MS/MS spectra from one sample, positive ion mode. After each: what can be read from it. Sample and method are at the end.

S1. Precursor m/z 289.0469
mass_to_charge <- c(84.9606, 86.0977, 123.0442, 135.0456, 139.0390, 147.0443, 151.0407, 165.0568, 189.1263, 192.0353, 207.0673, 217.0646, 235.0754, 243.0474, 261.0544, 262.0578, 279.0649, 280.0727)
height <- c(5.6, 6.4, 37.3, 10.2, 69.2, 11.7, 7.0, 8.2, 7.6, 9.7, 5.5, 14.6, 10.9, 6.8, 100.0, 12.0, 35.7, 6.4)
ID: Small ions: 139.0390 C7H7O3+, 123.0442 C7H7O2+. No confident formula. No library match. tR 1.1 min.

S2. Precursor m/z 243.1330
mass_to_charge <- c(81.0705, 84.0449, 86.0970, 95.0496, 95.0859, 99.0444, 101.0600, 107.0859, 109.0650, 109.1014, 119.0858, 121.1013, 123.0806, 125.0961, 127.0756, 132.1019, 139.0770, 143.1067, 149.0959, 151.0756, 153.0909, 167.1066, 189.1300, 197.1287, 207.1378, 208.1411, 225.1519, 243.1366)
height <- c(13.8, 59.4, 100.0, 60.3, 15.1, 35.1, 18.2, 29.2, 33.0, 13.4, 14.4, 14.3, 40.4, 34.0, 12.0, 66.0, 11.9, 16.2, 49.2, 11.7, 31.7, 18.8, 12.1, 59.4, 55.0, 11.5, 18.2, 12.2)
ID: Ion C11H19N2O4+, likely [M+H]+ of C11H18N2O4; structure open. Likely class: Carboxylic acids and derivatives. tR 2.1 min.
Chance of each structure for C11H18N2O4 [M+H]+: Pyroglutamylleucine, CC(C)CC(NC(=O)C1CCC(=O)N1)C(=O)O: 0.13; CC(C)CC1NC(=O)C(CCC(=O)O)NC1=O: 0.03; other: 0.84
Annotated peaks: 81.0705: C6H9+; 84.0449: C4H6NO+; 86.0970: C5H12N+; 95.0496: C6H7O+; 95.0859: C7H11+; 99.0444: C5H7O2+; 101.0600: C5H9O2+; 107.0859: C8H11+; 109.0650: C7H9O+; 109.1014: C8H13+; 119.0858: C9H11+; 121.1013: C9H13+; 123.0806: C8H11O+; 125.0961: C8H13O+; 127.0756: C7H11O2+; 132.1019: C6H14NO2+; 143.1067: C8H15O2+; 149.0959: C10H13O+ (loss of CH6N2O3); 151.0756: C9H11O2+ (loss of C2H8N2O2); 153.0909: C9H13O2+ (loss of C2H6N2O2); 167.1066: C10H15O2+ (loss of CH4N2O2); 197.1287: C10H17N2O2+ (loss of CH2O2); 243.1366: C11H19N2O4+ (precursor)

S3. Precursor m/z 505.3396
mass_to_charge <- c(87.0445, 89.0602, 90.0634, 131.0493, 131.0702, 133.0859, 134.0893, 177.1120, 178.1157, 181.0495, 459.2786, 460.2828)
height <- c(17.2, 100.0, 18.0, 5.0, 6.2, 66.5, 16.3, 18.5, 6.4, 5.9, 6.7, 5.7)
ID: Small ions: 133.0859 C6H13O3+, 131.0702 C6H11O3+, 89.0602 C4H9O2+, 87.0445 C4H7O2+. Often a marker: 133.0859 (polyethylene glycol unit), 89.0602 (polyethylene glycol unit); isomers are possible. No confident formula. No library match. tR 2.3 min.

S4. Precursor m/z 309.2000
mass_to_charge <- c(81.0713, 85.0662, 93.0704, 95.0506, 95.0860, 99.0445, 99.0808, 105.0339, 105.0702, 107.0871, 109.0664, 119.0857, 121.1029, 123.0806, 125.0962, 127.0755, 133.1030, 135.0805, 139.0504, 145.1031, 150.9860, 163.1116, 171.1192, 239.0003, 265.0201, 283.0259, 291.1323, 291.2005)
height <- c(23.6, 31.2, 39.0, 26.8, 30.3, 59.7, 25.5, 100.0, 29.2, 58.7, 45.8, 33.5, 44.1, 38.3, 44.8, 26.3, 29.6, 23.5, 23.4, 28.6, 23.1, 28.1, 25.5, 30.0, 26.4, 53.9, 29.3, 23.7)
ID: Small ions: 135.0805 C9H11O+, 125.0962 C8H13O+, 123.0806 C8H11O+, 119.0857 C9H11+, 105.0702 C8H9+, 99.0808 C6H11O+, 99.0445 C5H7O2+, 95.0860 C7H11+, 93.0704 C7H9+. No confident formula. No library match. tR 3.0 min.

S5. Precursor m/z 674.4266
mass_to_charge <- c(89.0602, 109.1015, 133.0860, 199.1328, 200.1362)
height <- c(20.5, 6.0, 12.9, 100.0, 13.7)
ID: Small ions: 133.0860 C6H13O3+, 109.1015 C8H13+, 89.0602 C4H9O2+. Often a marker: 89.0602 (polyethylene glycol unit); isomers are possible. No confident formula. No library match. tR 3.8 min.

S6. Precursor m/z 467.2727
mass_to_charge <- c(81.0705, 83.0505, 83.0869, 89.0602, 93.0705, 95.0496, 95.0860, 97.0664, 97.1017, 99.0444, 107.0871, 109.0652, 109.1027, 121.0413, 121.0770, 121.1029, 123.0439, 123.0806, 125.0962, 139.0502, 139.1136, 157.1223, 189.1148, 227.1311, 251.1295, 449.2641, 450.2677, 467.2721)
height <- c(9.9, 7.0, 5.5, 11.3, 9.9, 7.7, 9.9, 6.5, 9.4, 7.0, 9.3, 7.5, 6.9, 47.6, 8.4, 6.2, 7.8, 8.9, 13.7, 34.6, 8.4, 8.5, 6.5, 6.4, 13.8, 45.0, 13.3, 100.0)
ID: Small ions: 157.1223 C9H17O2+, 139.0502 C6H7N2O2+, 125.0962 C8H13O+, 123.0806 C8H11O+, 109.0652 C7H9O+, 99.0444 C5H7O2+, 97.1017 C7H13+, 95.0860 C7H11+, 95.0496 C6H7O+, 93.0705 C7H9+, 89.0602 C4H9O2+, 81.0705 C6H9+. Often a marker: 89.0602 (polyethylene glycol unit); isomers are possible. No confident formula. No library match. tR 3.8 min.

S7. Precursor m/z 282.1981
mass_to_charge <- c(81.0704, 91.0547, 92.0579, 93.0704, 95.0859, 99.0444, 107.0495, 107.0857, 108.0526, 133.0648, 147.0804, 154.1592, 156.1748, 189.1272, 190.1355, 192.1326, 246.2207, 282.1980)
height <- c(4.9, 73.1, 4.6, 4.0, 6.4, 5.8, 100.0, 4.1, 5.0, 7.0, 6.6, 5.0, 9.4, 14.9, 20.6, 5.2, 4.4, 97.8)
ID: Small ions: 156.1748 C10H22N+, 154.1592 C10H20N+, 95.0859 C7H11+, 91.0547 C7H7+. Often a marker: 91.0547 (benzyl or tropylium); isomers are possible. No confident formula. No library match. tR 4.1 min.

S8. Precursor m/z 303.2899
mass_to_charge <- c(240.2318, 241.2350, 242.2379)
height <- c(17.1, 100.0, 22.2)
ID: Ion formula probably C17H37N2O2+. What was isolated is the M+2 isotope of that ion. tR 4.4 min.

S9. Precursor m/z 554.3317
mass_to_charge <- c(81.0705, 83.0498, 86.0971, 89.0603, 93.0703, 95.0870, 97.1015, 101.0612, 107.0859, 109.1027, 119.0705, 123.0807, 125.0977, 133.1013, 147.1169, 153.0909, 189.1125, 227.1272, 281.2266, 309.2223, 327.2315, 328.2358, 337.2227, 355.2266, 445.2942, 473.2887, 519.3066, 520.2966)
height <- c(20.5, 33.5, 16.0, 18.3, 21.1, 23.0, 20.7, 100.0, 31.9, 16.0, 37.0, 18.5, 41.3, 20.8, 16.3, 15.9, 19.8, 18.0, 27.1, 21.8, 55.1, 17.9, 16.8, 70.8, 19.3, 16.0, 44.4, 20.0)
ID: Small ions: 147.1169 C11H15+, 133.1013 C10H13+, 123.0807 C8H11O+, 119.0705 C5H11O3+, 107.0859 C8H11+, 97.1015 C7H13+, 93.0703 C7H9+, 89.0603 C4H9O2+, 86.0971 C5H12N+, 83.0498 C5H7O+, 81.0705 C6H9+. Often a marker: 89.0603 (polyethylene glycol unit), 86.0971 (leucine or isoleucine immonium); isomers are possible. No confident formula. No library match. tR 4.5 min.

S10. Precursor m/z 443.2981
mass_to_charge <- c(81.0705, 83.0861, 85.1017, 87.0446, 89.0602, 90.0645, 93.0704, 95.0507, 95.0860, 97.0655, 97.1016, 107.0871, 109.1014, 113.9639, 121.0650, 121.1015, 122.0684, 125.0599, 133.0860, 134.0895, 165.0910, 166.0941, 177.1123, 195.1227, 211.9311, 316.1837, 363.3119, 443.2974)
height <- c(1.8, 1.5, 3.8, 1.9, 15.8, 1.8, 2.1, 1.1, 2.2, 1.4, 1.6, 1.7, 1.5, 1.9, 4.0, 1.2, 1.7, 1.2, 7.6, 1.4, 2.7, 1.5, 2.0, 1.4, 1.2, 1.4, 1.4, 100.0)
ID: Ion C22H44NaO7+, likely [M+Na]+ of C22H44O7; structure open. Another ion of the same compound would help confirm this. tR 5.4 min.
Annotated peaks: 81.0705: C6H9+; 83.0861: C6H11+; 85.1017: C6H13+; 87.0446: C4H7O2+; 89.0602: C4H9O2+; 93.0704: C7H9+; 95.0860: C7H11+; 97.0655: C6H9O+; 97.1016: C7H13+; 109.1014: C8H13+; 121.0650: C8H9O+; 121.1015: C9H13+; 125.0599: C7H9O2+; 133.0860: C6H13O3+; 165.0910: C10H13O2+; 177.1123: C8H17O4+; 195.1227: C8H19O5+; 363.3119: C20H43O5+ (loss of C2HNaO2); 443.2974: C22H44NaO7+ (precursor)

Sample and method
Listed for the study as a whole: Homo sapiens, environmental samples
MS platform: Orbitrap (Q-Exactive)
Study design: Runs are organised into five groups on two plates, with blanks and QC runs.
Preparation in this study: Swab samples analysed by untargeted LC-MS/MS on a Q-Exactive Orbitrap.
Material: swab
